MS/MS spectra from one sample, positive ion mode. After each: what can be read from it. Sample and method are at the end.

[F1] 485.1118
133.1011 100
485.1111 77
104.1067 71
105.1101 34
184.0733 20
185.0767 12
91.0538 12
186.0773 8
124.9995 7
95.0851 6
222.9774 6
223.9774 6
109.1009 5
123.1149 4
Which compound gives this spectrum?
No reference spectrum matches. Formula: undetermined. By mass alone: 133.1011 C10H13+, 109.1009 C8H13+, 104.1067 C5H14NO+, 95.0851 C7H11+, 91.0538 C7H7+. tR 21.2 min.

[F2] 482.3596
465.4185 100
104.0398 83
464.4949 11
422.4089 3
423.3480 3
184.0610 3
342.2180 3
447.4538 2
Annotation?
Ion formula C24H53NO6P+; adduct and structure open. This scan alone may not settle the call. tR 21.2 min.

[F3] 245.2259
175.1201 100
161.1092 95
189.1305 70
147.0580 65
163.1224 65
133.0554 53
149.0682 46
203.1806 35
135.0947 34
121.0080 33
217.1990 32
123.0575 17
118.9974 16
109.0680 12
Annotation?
Best ion formula, uncertain: C18H29+. This ion alone may not settle the call. Much of the strong signal is not assigned to this ion. tR 21.3 min.

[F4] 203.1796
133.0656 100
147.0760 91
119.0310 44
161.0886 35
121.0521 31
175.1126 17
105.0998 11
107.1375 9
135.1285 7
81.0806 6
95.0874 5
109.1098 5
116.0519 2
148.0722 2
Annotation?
Ion formula C15H23+; adduct and structure open. This scan alone may not settle the call. Much of the strong signal is not assigned to this ion. tR 21.5 min.

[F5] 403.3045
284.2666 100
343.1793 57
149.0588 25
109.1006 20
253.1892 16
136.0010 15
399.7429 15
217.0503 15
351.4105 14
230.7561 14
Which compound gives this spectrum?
Best ion formula, uncertain: C22H43O6+. This scan alone may not settle the call. tR 21.9 min.

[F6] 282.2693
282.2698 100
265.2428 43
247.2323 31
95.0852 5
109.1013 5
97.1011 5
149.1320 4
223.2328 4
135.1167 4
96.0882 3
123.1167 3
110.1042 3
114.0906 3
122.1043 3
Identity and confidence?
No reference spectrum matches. Formula: undetermined. Precursor loses NH3 to 265.2428, H2O + NH3 to 247.2323. tR 21.9 min.

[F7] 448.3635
171.1379 100 C10H19O2+
168.9905 23
348.9794 8
364.2543 8
302.2462 8
130.1370 7
144.9746 7
108.0865 7
414.0930 7
419.7960 7
228.1721 6
178.1342 6
124.0626 6
253.2808 6
Annotation?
Best ion formula, uncertain: C24H50NO6+. This scan alone may not settle the call. tR 22.0 min.

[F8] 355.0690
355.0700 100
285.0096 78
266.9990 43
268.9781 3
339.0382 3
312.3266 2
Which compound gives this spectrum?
Reads as siloxane background ion. tR 22.1 min.

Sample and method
Species: Homo sapiens
MS platform: LTQ Orbitrap Velos
Preparation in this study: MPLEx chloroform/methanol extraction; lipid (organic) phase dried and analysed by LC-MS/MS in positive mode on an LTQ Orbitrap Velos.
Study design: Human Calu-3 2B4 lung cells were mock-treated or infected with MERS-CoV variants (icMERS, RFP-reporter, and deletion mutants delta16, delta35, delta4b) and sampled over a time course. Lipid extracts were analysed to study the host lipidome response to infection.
Treatment: MERS-CoV expressing RFP infection
Time: 18 hours
Method: lipidomics, positive mode
Material: Calu-3 2B4 cells
Study: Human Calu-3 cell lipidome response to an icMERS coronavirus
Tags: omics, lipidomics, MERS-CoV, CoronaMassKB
